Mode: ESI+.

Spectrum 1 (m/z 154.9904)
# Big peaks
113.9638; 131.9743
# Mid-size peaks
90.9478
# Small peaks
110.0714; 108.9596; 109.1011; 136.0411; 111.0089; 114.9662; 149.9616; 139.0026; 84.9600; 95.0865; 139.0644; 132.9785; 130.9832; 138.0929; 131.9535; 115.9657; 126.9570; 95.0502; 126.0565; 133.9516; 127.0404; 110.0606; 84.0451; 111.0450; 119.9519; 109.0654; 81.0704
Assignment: Reads as inorganic or metal-containing ion. Elutes at 0.7 min.

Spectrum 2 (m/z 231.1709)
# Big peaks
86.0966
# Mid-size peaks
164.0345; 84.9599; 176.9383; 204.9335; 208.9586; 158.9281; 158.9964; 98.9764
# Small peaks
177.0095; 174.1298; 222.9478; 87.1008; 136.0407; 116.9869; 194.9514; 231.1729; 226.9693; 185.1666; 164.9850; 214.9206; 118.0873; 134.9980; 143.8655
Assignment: Ion C11H23N2O3+, likely [M+H]+ of C11H22N2O3; structure open. Some main peaks are unassigned, so the spectrum may be mixed. Elutes at 0.8 min.

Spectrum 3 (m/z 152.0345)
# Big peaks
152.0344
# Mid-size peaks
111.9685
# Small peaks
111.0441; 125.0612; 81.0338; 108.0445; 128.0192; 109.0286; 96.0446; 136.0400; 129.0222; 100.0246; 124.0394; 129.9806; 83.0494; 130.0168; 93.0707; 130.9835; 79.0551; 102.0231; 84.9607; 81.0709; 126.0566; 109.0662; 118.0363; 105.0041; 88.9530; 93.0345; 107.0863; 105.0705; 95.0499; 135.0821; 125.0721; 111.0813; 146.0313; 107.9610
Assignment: The ion is C7H6NO3+. This scan alone may not settle the call. Elutes at 0.8 min.

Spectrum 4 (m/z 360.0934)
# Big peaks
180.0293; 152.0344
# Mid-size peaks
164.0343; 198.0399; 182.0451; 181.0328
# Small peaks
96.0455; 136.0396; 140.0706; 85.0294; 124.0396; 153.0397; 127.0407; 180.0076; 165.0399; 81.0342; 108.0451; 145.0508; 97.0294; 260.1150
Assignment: Tentatively TRIBOA-glucoside, O=C1C(OC2OC(CO)C(O)C(O)C2O)Oc2cc(O)ccc2N1O or a related isomer (C14H17NO10, [M+H]+). Elutes at 0.8 min.
Peaks:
- 85.0294 C4H5O2+
- 96.0455 C5H6NO+
- 124.0396 C6H6NO2+
- 136.0396 C7H6NO2+
- 140.0706 C7H10NO2+
- 152.0344 C7H6NO3+
- 164.0343 C8H6NO3+
- 180.0293 C8H6NO4+
- 182.0451 C8H8NO4+
- 198.0399 C8H8NO5+
Structure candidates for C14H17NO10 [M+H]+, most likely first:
- TRIBOA-glucoside, O=C1C(OC2OC(CO)C(O)C(O)C2O)Oc2cc(O)ccc2N1O, p=0.54
- not listed, p=0.46

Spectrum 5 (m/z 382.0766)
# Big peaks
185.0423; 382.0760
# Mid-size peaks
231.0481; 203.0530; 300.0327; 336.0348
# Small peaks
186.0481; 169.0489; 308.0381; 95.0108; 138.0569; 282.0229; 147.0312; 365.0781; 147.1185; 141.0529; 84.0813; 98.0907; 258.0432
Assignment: Ion C14H17NNaO10+, likely [M+Na]+ of C14H17NO10; structure open. Another ion of the same compound would help confirm this. Elutes at 0.8 min.
Peaks:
- 95.0108 C3H4NaO2+
- 169.0489 C8H9O4+
- 185.0423 C6H10NaO5+
- 203.0530 C6H12NaO6+
- 231.0481 C7H12NaO7+
- 300.0327 C9H11NNaO9+
- 336.0348 C12H11NNaO9+
- 382.0760 C14H17NNaO10+ precursor

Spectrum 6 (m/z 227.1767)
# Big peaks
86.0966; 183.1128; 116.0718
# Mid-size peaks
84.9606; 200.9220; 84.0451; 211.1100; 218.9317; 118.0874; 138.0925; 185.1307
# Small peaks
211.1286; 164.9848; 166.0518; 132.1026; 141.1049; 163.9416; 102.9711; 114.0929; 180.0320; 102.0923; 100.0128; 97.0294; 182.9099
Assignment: Ion formula probably C12H23N2O2+. Likely class: Carboxylic acids and derivatives. Elutes at 0.9 min.
Peaks:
- 84.0451 C4H6NO+
- 86.0966 C5H12N+
- 97.0294 C5H5O2+
- 102.0923 C5H12NO+
- 116.0718 C5H10NO2+
- 118.0874 C5H12NO2+
- 132.1026 C6H14NO2+
- 138.0925 C8H12NO+
- 183.1128 C9H15N2O2+
Structure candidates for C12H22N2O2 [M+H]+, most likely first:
- Crotetamide, CC=CC(=O)N(CC)C(CC)C(=O)N(C)C, p=0.18
- not listed, p=0.82

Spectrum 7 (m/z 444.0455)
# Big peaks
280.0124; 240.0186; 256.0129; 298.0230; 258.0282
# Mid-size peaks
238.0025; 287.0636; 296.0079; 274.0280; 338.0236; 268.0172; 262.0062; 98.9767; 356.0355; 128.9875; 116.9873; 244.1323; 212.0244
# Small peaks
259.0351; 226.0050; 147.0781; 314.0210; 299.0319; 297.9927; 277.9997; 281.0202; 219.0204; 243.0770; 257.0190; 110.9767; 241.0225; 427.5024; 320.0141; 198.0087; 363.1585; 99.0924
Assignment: Reads as metal adduct ion. Elutes at 0.9 min.

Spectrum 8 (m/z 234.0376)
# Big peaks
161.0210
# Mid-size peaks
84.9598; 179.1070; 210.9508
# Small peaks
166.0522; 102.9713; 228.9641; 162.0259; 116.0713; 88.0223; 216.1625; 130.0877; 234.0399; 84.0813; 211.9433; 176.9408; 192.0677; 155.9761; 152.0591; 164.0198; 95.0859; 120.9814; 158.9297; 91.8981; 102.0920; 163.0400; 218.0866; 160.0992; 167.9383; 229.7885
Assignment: Likely DIMBOA, COc1ccc2c(c1)OC(O)C(=O)N2O (C9H9NO5, [M+Na]+). Likely class: Benzoxazines. Another ion of the same compound would help confirm this. Elutes at 0.9 min.
Peaks:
- 161.0210 C7H6NaO3+
- 234.0399 C9H9NNaO5+ precursor

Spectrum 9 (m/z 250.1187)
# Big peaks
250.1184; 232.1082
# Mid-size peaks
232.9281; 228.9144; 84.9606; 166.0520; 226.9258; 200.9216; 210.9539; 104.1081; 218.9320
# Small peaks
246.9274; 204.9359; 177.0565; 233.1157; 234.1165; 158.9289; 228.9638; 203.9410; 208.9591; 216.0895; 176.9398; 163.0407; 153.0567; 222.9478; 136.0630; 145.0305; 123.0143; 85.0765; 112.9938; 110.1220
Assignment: Ion formula probably C12H16N3O3+. Elutes at 0.9 min.

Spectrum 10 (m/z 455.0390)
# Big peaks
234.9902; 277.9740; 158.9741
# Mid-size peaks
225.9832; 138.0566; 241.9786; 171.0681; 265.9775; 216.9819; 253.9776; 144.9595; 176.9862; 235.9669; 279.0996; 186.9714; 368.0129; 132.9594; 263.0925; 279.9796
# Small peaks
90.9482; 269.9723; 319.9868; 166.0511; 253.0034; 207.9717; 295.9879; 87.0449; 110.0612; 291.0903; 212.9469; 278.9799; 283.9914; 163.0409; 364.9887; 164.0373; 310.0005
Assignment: Reads as inorganic or metal-containing ion. This scan alone may not settle the call. Elutes at 0.9 min.

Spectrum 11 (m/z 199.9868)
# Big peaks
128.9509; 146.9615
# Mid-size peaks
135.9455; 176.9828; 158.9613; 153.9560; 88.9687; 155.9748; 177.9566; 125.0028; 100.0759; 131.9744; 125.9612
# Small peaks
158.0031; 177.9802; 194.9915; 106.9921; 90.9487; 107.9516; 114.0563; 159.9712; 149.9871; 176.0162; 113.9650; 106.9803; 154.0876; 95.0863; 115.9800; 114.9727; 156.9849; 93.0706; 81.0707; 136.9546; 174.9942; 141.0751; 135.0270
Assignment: Reads as inorganic or metal-containing ion. Elutes at 0.9 min.

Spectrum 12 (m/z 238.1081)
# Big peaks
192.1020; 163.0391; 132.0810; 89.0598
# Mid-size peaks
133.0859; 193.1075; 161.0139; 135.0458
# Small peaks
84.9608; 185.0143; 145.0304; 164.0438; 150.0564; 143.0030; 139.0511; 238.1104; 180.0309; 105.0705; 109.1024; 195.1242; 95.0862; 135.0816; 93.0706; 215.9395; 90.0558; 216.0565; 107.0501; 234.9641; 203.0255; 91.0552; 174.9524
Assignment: Ion C12H16NO4+, likely [M+H]+ of C12H15NO4; structure open. Elutes at 1.0 min.
Peaks:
- 89.0598 C4H9O2+
- 132.0810 C9H10N+
- 163.0391 C9H7O3+
- 192.1020 C11H14NO2+

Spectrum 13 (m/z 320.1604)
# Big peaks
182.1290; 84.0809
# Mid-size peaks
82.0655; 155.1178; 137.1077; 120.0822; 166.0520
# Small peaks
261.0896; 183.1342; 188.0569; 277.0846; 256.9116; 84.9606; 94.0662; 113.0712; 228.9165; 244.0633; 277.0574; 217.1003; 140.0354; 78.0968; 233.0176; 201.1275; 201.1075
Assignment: Tentative formulas, best first: C16H22N3O4+ (65% of fragment height). Assuming C16H22N3O4+: peaks explained: 182.1290 C9H16N3O+, 155.1178 C8H15N2O+, 137.1077 C8H13N2+, 94.0662 C6H8N+, 84.0809 C5H10N+, 82.0655 C5H8N+. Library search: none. Elutes at 1.0 min.

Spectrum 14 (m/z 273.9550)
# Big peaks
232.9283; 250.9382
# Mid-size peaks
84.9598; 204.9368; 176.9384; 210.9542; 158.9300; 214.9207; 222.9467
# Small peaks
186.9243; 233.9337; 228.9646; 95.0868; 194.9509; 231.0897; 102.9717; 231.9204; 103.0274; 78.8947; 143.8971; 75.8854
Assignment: Reads as inorganic or metal-containing ion. Elutes at 1.0 min.

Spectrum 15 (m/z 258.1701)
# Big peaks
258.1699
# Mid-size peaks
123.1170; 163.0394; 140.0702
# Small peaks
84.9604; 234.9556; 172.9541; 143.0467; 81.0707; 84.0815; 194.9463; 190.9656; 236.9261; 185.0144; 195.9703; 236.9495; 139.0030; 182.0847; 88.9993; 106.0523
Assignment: The ion is C13H24NO4+. This scan alone may not settle the call. Elutes at 1.0 min.

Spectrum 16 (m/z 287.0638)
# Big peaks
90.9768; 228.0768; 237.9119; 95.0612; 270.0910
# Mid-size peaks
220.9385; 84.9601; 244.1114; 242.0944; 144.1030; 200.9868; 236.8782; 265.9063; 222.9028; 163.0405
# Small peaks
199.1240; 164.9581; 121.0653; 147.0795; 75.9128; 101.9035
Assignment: Ion formula probably C12H12N2NaO5+. Another ion of the same compound would help confirm this. Some main peaks are unassigned, so the spectrum may be mixed. Elutes at 1.0 min.

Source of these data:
Species: Zea mays
Instrument: Q-Exactive
Preparation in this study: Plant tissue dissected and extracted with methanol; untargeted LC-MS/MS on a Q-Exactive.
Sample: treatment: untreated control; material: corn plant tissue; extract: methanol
Study: Corn-Bacillus Interaction V
